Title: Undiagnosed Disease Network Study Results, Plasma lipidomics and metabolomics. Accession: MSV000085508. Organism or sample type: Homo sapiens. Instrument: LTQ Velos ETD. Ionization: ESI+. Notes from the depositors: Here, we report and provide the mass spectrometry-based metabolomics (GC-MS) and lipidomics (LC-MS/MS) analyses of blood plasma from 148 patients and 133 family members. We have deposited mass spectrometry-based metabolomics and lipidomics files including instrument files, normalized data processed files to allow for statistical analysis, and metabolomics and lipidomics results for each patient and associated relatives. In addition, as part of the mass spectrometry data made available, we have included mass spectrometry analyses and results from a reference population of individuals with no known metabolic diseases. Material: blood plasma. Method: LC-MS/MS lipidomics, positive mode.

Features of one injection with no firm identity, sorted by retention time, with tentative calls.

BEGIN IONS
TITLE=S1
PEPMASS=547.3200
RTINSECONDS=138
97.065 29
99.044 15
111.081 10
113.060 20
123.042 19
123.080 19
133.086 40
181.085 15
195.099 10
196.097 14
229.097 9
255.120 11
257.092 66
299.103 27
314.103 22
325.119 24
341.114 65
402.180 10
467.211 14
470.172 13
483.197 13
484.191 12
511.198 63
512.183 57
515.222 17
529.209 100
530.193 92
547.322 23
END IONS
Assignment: Small ions: 133.086 C6H13O3+, 123.080 C8H11O+, 113.060 C6H9O2+, 111.081 C7H11O+. No confident formula. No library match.

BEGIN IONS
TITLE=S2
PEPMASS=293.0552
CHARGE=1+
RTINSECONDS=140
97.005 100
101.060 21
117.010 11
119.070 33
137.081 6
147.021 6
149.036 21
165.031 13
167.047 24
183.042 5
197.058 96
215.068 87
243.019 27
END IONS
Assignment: Likely inorganic or metal-containing ion. A better scan would help confirm this. (p = 0.78)

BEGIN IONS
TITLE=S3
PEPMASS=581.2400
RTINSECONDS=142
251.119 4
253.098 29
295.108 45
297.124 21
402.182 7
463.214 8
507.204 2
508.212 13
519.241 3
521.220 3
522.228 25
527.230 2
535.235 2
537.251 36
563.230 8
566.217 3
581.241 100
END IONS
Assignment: Likely formula C33H32N4O6 ([M+H]+, ion C33H33N4O6+). Likely class: Tetrapyrroles and derivatives. (p = 0.75).
Peak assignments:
251.119 C16H15N2O+
253.098 C15H13N2O2+
295.108 C17H15N2O3+
297.124 C17H17N2O3+
402.182 C24H24N3O3+
507.204 C30H27N4O4+
508.212 C32H30NO5+
519.241 C32H31N4O3+
527.230 C30H31N4O5+
535.235 C32H31N4O4+
537.251 C32H33N4O4+
563.230 C33H31N4O5+
581.241 C33H33N4O6+ precursor

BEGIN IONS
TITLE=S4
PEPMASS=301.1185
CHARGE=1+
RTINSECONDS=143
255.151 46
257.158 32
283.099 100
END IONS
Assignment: Tentative composition C16H17N2O4+. Much of the strong signal is not assigned to this ion.

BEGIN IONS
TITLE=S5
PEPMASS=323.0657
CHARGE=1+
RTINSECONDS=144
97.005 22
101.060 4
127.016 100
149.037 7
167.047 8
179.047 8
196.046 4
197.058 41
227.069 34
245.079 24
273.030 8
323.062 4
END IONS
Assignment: Tentative composition C8H21O9P2+. (p = 0.63).
Peak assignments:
97.005 CH6O3P+
101.060 C5H9O2+
127.016 C2H8O4P+
149.037 C5H10O3P+
167.047 C5H12O4P+
179.047 C6H12O4P+
197.058 C6H14O5P+
227.069 C7H16O6P+
273.030 C7H15O7P2+

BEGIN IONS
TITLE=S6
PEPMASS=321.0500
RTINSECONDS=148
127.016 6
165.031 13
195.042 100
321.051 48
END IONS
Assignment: Formula candidates: C8H19O9P2+ (score 0.80, explains 100%); C14H15ClNaO5+ (score 0.14, explains 100%). Top candidate: [M+H]+ of C8H18O9P2. If C8H19O9P2+: assigned ions: 195.042 C6H12O5P+, 165.031 C5H10O4P+, 127.016 C2H8O4P+. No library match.

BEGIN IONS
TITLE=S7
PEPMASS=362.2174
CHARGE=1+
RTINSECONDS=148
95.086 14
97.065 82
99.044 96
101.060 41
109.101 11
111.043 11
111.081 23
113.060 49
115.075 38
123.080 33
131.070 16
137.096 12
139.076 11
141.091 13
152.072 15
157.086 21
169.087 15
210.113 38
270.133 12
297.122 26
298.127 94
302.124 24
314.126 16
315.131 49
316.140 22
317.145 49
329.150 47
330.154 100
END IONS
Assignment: Ion formula C17H32NO7+; adduct and structure open. A better scan would help confirm this.

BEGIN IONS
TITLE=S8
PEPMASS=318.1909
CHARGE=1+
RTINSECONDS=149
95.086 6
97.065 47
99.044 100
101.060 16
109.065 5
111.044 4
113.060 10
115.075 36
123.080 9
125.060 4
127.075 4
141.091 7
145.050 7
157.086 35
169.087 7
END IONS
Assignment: Likely formula C15H24O6 ([M+NH4]+, ion C15H28NO6+). (p = 0.87).
Chance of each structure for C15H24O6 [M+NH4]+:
CC=COC1C(C2COC(C)(C)O2)OC2OC(C)(C)OC21, p=0.11
other, p=0.89
Peak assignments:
95.086 C7H11+
97.065 C6H9O+
99.044 C5H7O2+
101.060 C5H9O2+
109.065 C7H9O+
111.044 C6H7O2+
113.060 C6H9O2+
115.075 C6H11O2+
123.080 C8H11O+
125.060 C7H9O2+
127.075 C7H11O2+
141.091 C8H13O2+
145.050 C6H9O4+
157.086 C8H13O3+
169.087 C9H13O3+

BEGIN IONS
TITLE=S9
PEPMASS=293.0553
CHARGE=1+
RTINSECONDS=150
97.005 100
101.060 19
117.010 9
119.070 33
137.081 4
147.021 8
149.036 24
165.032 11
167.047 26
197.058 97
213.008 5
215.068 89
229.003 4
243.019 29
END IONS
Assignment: Likely inorganic or metal-containing ion. A better scan would help confirm this. (p = 0.78)

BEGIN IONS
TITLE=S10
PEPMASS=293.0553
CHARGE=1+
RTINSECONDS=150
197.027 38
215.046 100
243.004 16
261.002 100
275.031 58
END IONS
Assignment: Likely inorganic or metal-containing ion. A better scan would help confirm this. (p = 0.78)

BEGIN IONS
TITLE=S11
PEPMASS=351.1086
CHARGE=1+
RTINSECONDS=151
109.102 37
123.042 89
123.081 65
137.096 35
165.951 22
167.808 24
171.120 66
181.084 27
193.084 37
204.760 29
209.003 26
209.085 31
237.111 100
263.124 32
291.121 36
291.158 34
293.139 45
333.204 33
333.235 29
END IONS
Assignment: Small ions: 137.096 C9H13O+, 123.081 C8H11O+, 109.102 C8H13+. No confident formula. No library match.

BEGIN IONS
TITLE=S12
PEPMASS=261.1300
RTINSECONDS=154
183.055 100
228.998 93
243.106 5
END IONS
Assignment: Tentative composition C10H22NaO6+. Another ion of the same compound would help confirm this. Much of the strong signal is not assigned to this ion.

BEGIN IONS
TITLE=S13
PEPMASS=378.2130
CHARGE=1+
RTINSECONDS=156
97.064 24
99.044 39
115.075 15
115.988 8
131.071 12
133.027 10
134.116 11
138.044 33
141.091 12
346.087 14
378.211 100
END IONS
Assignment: Tentative composition C17H32NO8+. Another ion of the same compound would help confirm this. (p = 0.58).
Peak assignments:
97.064 C6H9O+
99.044 C5H7O2+
115.075 C6H11O2+
131.071 C6H11O3+
141.091 C8H13O2+
378.211 C17H32NO8+ precursor

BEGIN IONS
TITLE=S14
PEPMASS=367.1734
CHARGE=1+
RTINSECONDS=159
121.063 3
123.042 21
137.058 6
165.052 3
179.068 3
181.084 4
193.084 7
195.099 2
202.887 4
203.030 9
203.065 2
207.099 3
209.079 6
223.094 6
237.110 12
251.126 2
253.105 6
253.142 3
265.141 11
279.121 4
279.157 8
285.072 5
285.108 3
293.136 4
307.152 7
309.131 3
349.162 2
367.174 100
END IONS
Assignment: Likely formula C17H28O7 ([M+Na]+, ion C17H28NaO7+). (p = 0.85).
Peak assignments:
121.063 C6H10NaO+
123.042 C5H8NaO2+
137.058 C6H10NaO2+
165.052 C7H10NaO3+
179.068 C8H12NaO3+
181.084 C8H14NaO3+
193.084 C9H14NaO3+
195.099 C9H16NaO3+
207.099 C10H16NaO3+
209.079 C9H14NaO4+
223.094 C10H16NaO4+
237.110 C11H18NaO4+
251.126 C12H20NaO4+
253.105 C11H18NaO5+
253.142 C12H22NaO4+
265.141 C13H22NaO4+
279.121 C13H20NaO5+
279.157 C14H24NaO4+
293.136 C14H22NaO5+
307.152 C15H24NaO5+
309.131 C14H22NaO6+
349.162 C17H26NaO6+
367.174 C17H28NaO7+ precursor

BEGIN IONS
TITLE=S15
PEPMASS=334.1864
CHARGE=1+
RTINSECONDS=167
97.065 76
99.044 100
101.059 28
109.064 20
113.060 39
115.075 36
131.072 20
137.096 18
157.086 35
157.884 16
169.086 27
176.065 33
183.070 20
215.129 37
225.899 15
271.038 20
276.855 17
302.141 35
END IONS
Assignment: Likely formula C15H24O7 ([M+NH4]+, ion C15H28NO7+). A better scan would help confirm this. (p = 0.73).
Peak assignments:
97.065 C6H9O+
99.044 C5H7O2+
101.059 C5H9O2+
109.064 C7H9O+
113.060 C6H9O2+
115.075 C6H11O2+
137.096 C9H13O+
157.086 C8H13O3+
169.086 C9H13O3+
215.129 C11H19O4+

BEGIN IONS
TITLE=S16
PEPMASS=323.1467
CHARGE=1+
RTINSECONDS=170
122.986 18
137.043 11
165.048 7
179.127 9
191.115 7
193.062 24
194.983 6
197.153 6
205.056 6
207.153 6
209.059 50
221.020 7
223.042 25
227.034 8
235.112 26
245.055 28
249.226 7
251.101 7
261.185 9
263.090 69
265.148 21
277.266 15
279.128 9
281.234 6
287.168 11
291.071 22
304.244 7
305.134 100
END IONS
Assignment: Tentative composition C15H24NaO6+.

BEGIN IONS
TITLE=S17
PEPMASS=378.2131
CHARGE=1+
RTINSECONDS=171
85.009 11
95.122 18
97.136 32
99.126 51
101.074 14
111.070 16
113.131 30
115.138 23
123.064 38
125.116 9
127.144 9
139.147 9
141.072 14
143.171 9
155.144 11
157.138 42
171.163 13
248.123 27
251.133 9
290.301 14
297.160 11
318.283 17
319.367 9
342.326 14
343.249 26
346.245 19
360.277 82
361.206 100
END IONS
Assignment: Small ions: 155.144 C10H19O+. No confident formula. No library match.

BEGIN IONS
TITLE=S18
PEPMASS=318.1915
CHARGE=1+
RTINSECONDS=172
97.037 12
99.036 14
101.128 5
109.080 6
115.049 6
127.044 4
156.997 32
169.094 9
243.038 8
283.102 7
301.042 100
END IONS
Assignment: Ion formula C15H28NO6+; adduct and structure open. A better scan would help confirm this. Much of the strong signal is not assigned to this ion.

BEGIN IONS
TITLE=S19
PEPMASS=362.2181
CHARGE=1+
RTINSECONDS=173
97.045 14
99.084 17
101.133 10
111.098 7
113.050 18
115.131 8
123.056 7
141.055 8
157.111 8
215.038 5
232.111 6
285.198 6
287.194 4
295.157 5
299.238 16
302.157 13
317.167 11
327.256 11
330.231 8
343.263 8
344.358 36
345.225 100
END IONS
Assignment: Tentative composition C17H32NO7+. A better scan would help confirm this. Much of the strong signal is not assigned to this ion.
